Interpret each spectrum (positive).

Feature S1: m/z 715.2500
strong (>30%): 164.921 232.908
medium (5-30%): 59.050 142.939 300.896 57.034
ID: Fragments with one fitting formula: 59.050 C3H7O+, 57.034 C3H5O+. Formula: undetermined. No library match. tR 442 s.

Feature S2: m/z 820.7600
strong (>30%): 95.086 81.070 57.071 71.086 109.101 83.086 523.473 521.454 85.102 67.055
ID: Fragments with one fitting formula: 109.101 C8H13+, 95.086 C7H11+, 85.102 C6H13+, 83.086 C6H11+, 81.070 C6H9+, 71.086 C5H11+, 67.055 C5H7+, 57.071 C4H9+. Formula: undetermined. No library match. tR 444 s.

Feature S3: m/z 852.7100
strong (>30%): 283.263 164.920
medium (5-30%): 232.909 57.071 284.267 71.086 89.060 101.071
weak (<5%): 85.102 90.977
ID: Fragments with one fitting formula: 101.071 C4H9N2O+, 89.060 C4H9O2+, 71.086 C5H11+, 57.071 C4H9+. Formula: undetermined. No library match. tR 447 s.

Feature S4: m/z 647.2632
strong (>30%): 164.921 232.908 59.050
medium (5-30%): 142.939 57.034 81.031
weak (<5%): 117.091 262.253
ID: Fragments with one fitting formula: 59.050 C3H7O+, 57.034 C3H5O+. Formula: undetermined. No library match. tR 449 s.

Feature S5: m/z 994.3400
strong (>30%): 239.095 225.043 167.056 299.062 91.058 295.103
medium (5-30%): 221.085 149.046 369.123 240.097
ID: Reads as siloxane background ion. Confidence 0.95. tR 450 s.

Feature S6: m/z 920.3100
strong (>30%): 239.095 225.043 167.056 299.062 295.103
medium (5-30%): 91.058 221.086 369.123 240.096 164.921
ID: Reads as siloxane background ion. Confidence 0.95. tR 452 s.

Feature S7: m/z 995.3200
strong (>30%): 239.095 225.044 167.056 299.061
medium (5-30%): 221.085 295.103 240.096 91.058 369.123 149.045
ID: Reads as siloxane background ion. Confidence 0.95. tR 459 s.

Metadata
Source: Homo sapiens
Acquired on: Q Exactive
Time: day 1
Method: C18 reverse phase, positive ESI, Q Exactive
Extract: ethanol-water (9:1)
Material: feces
MassIVE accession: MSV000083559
